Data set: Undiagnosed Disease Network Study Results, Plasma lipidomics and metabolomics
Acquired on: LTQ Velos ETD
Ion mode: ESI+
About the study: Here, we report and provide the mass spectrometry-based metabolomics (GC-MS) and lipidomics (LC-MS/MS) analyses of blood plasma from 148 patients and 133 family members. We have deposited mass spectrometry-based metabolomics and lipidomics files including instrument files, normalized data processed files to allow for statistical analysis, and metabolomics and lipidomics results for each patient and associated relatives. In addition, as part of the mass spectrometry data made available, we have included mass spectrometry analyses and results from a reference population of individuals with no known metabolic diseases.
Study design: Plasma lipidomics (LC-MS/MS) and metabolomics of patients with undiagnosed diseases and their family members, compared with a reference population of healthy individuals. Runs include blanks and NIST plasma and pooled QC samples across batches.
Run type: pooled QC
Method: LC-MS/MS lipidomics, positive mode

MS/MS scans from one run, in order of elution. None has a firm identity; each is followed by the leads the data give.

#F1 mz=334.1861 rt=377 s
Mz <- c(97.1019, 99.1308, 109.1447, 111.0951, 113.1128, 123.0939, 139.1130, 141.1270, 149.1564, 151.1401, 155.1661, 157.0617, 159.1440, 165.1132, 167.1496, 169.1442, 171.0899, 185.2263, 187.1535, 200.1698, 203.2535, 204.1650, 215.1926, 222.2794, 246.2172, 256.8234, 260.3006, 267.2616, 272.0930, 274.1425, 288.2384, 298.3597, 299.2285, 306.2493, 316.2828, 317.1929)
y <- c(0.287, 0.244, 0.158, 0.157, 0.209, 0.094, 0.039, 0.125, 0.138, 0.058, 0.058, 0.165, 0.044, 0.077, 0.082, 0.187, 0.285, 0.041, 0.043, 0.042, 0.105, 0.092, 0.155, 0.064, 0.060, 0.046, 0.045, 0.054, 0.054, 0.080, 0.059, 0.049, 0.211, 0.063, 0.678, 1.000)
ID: The ion is C15H28NO7+. A better scan would help confirm this.

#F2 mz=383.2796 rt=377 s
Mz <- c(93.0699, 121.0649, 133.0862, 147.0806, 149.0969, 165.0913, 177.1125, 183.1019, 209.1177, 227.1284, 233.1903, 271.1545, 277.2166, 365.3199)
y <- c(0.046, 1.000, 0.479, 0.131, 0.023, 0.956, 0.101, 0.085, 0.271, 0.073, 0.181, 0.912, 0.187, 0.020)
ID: [M+H]+ of C22H38O5, probably Triton X-45(n=4), CC(C)(C)CC(C)(C)c1ccc(OCCOCCOCCOCCO)cc1.
Peaks:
- 93.0699 = C7H9+
- 121.0649 = C8H9O+
- 147.0806 = C10H11O+
- 165.0913 = C10H13O2+
- 183.1019 = C10H15O3+
- 209.1177 = C12H17O3+
- 227.1284 = C12H19O4+
- 233.1903 = C16H25O+ from *CCOc1ccc(C(C)(C)CC(C)(C)C)cc1
- 271.1545 = C14H23O5+ from *c1ccc(OCCOCCOCCOCCO)cc1
- 277.2166 = C18H29O2+ from *CCOCCOc1ccc(C(C)(C)CC(C)(C)C)cc1
Chance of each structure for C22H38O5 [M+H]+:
- Triton X-45(n=4), CC(C)(C)CC(C)(C)c1ccc(OCCOCCOCCOCCO)cc1 0.75
- not listed 0.25

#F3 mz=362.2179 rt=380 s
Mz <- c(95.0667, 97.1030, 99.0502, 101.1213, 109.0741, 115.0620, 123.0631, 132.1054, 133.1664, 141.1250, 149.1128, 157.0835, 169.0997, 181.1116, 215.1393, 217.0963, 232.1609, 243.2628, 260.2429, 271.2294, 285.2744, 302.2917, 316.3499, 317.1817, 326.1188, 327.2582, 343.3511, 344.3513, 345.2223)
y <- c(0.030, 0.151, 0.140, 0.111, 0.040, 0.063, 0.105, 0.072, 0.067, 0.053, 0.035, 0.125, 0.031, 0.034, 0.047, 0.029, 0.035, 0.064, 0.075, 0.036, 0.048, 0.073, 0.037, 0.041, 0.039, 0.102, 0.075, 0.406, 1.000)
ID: The ion is C17H32NO7+. A better scan would help confirm this.

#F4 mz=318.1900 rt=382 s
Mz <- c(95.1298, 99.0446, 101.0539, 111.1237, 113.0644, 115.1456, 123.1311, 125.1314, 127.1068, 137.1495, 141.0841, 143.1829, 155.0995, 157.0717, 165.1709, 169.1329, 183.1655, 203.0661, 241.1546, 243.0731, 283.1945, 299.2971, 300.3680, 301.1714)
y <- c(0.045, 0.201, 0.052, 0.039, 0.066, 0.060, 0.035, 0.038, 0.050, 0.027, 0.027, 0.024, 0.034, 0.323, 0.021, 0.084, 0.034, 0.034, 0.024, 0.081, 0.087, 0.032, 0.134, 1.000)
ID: Tentative composition C15H28NO6+. A better scan would help confirm this. Much of the strong signal is not assigned to this ion.

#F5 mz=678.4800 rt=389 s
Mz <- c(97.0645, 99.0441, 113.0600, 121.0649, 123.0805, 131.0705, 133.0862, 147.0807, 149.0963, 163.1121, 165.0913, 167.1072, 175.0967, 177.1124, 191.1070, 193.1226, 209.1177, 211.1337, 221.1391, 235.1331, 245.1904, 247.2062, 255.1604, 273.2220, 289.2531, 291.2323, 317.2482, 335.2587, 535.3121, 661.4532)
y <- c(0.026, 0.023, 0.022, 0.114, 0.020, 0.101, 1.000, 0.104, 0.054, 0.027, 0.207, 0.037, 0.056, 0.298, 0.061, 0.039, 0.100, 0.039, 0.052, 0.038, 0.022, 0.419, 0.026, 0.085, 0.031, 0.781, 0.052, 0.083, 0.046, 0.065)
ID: [M+NH4]+ of C35H64O11; a weak lead is CCCCCCCCCc1ccc(OCCOCCOCCOCCOCCOCCOCCOCCOCCOCCO)cc1 or something close to it. Likely class: Phenol ethers.
Peaks:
- 121.0649 = C8H9O+
- 131.0705 = C6H11O3+
- 133.0862 = C6H13O3+
- 147.0807 = C10H11O+
- 149.0963 = C10H13O+
- 165.0913 = C10H13O2+
- 175.0967 = C8H15O4+
- 177.1124 = C8H17O4+
- 191.1070 = C12H15O2+
- 209.1177 = C12H17O3+
- 221.1391 = C10H21O5+
- 247.2062 = C17H27O+
- 273.2220 = C19H29O+
- 291.2323 = C19H31O2+
- 317.2482 = C21H33O2+
- 335.2587 = C21H35O3+
- 535.3121 = C26H47O11+
- 661.4532 = C35H65O11+
Chance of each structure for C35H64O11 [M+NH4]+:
- CCCCCCCCCc1ccc(OCCOCCOCCOCCOCCOCCOCCOCCOCCOCCO)cc1 0.34
- CC(C)CC(C)CC(C)c1ccc(OCCOCCOCCOCCOCCOCCOCCOCCOCCOCCO)cc1 0.06
- CCC(C)CCC(CC)c1ccc(OCCOCCOCCOCCOCCOCCOCCOCCOCCOCCO)cc1 0.06
- CCCCCCC(C)(C)c1ccc(OCCOCCOCCOCCOCCOCCOCCOCCOCCOCCO)cc1 0.04
- CC(C)CCCCCCc1ccc(OCCOCCOCCOCCOCCOCCOCCOCCOCCOCCO)cc1 0.03
- not listed 0.47

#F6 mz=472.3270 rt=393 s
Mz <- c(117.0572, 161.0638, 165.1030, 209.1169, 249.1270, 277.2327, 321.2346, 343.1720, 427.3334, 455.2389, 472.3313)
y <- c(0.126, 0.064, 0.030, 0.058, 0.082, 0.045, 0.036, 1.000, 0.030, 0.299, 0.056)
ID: The ion is C25H46NO7+. A better scan would help confirm this.

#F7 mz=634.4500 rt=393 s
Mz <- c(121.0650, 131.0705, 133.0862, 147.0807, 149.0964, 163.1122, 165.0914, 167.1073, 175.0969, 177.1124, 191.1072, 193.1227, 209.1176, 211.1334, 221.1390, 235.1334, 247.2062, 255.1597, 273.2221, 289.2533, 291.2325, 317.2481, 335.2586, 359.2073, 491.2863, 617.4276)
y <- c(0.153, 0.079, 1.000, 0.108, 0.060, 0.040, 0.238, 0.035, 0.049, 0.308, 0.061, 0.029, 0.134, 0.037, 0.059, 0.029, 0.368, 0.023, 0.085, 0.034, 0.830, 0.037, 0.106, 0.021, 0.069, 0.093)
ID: [M+NH4]+ of C33H60O10; best candidate, uncertain: Nonoxynol-9, CCCCCCCCCc1ccc(OCCOCCOCCOCCOCCOCCOCCOCCOCCO)cc1. Likely class: Phenol ethers.
Peaks:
- 121.0650 = C8H9O+
- 131.0705 = C6H11O3+
- 133.0862 = C6H13O3+
- 147.0807 = C10H11O+
- 149.0964 = C10H13O+
- 163.1122 = C11H15O+
- 165.0914 = C10H13O2+
- 175.0969 = C8H15O4+
- 177.1124 = C8H17O4+
- 191.1072 = C12H15O2+
- 209.1176 = C12H17O3+
- 221.1390 = C10H21O5+
- 247.2062 = C17H27O+
- 273.2221 = C19H29O+
- 291.2325 = C19H31O2+
- 335.2586 = C21H35O3+
- 491.2863 = C24H43O10+
- 617.4276 = C33H61O10+
Chance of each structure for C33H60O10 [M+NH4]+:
- Nonoxynol-9, CCCCCCCCCc1ccc(OCCOCCOCCOCCOCCOCCOCCOCCOCCO)cc1 0.52
- CCC(C)CCC(CC)c1ccc(OCCOCCOCCOCCOCCOCCOCCOCCOCCO)cc1 0.07
- CCC(C)CC(C)(CC)c1ccc(OCCOCCOCCOCCOCCOCCOCCOCCOCCO)cc1 0.06
- CCCCCCC(C)(C)c1ccc(OCCOCCOCCOCCOCCOCCOCCOCCOCCO)cc1 0.05
- not listed 0.30

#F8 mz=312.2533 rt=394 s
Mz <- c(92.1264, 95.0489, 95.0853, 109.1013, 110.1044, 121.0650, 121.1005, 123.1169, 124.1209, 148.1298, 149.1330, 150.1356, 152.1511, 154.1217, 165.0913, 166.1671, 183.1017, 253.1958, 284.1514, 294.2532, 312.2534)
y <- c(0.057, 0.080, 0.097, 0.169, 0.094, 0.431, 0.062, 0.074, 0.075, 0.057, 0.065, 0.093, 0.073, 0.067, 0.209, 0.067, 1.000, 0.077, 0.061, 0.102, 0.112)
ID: [M+NH4]+ of C18H30O3, probably NP-40, CC(C)(C)CC(C)(C)c1ccc(OCCOCCO)cc1.
Peaks:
- 95.0489 = C6H7O+
- 95.0853 = C7H11+
- 109.1013 = C8H13+
- 121.0650 = C8H9O+
- 121.1005 = C9H13+
- 123.1169 = C9H15+
- 149.1330 = C11H17+
- 165.0913 = C10H13O2+
- 183.1017 = C10H15O3+ from *c1ccc(OCCOCCO)cc1
- 312.2534 = precursor
Chance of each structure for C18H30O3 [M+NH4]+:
- NP-40, CC(C)(C)CC(C)(C)c1ccc(OCCOCCO)cc1 0.72
- not listed 0.28

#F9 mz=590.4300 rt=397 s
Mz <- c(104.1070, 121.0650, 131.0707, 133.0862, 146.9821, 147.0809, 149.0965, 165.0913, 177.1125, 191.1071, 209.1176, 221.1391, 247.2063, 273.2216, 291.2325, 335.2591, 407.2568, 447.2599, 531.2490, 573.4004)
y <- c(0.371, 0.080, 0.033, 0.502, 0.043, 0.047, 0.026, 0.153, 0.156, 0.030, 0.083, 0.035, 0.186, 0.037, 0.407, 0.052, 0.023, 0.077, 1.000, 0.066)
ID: The ion is C31H60NO9+. Likely class: Phenol ethers.
Peaks:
- 121.0650 = C8H9O+
- 147.0809 = C10H11O+
- 165.0913 = C10H13O2+
- 209.1176 = C12H17O3+
- 247.2063 = C17H27O+
- 291.2325 = C19H31O2+
- 447.2599 = C22H39O9+
- 573.4004 = C31H57O9+

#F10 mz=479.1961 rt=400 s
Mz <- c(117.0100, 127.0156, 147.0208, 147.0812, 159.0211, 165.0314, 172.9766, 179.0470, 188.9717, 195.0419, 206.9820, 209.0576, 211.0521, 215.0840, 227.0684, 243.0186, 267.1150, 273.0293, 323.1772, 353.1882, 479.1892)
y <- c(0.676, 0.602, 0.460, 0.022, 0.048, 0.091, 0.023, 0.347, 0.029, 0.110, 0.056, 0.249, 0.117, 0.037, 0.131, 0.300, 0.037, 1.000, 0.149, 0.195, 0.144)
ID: Ion C21H37O8P2+, likely [M+H]+ of C21H36O8P2; structure open.
Peaks:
- 127.0156 = C2H8O4P+
- 147.0208 = C5H8O3P+
- 159.0211 = C6H8O3P+
- 165.0314 = C5H10O4P+
- 179.0470 = C6H12O4P+
- 195.0419 = C6H12O5P+
- 206.9820 = C2H9O7P2+
- 209.0576 = C7H14O5P+
- 211.0521 = C10H12O3P+
- 243.0186 = C6H13O6P2+
- 273.0293 = C7H15O7P2+
- 323.1772 = C18H28O3P+
- 353.1882 = C19H30O4P+
Chance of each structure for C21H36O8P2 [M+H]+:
- COP(=O)(OC)OCC1(CO)COP(Oc2ccc(C(C)(C)C)cc2C(C)(C)C)OC1 (in silico) 0.13
- not listed 0.87

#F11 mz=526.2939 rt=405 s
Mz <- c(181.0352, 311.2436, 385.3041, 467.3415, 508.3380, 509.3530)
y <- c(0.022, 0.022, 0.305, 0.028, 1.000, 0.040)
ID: Tentative composition C30H36N7O2+. A better scan would help confirm this.

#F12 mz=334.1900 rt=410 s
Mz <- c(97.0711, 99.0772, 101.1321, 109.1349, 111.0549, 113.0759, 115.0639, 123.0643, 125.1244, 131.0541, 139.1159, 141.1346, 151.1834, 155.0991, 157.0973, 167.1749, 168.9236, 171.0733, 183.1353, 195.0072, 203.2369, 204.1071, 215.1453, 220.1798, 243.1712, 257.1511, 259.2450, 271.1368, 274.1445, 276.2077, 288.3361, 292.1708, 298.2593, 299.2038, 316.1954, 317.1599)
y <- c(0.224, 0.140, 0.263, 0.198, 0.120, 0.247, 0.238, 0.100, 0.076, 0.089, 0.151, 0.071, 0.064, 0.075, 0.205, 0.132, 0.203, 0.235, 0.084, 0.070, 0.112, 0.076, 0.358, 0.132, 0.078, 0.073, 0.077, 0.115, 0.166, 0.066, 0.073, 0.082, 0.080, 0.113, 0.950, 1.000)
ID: Small ions: 111.0549 C5H7N2O+, 101.1321 C7H17+.

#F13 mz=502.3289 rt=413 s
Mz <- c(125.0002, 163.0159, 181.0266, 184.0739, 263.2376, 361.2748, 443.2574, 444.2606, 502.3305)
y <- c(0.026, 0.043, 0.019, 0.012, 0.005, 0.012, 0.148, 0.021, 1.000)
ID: Tentative composition C26H49NO6P+.
Peaks:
- 125.0002 = C2H6O4P+
- 163.0159 = C5H8O4P+
- 181.0266 = C5H10O5P+
- 184.0739 = C5H15NO4P+
- 361.2748 = C23H37O3+
- 443.2574 = C23H40O6P+
- 502.3305 = precursor

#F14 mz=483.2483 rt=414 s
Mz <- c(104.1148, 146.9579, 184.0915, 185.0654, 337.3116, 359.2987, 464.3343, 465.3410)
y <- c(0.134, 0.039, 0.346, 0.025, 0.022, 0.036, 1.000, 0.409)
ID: Tentative composition C23H41NaO7P+. This ion alone may not settle the call. Much of the strong signal is not assigned to this ion.

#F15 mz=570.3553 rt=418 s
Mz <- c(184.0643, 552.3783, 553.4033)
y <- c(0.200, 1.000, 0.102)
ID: The ion is C30H53NO7P+. A better scan would help confirm this. Much of the strong signal is not assigned to this ion.

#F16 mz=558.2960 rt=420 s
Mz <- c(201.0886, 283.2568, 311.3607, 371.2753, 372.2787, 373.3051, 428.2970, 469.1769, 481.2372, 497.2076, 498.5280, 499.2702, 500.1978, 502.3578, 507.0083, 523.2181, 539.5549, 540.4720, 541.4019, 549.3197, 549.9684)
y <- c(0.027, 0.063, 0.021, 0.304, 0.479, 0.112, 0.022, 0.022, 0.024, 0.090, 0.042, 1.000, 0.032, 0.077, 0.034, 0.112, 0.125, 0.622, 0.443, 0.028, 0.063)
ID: The ion is C26H50KNO7P+. This ion alone may not settle the call. Much of the strong signal is not assigned to this ion.
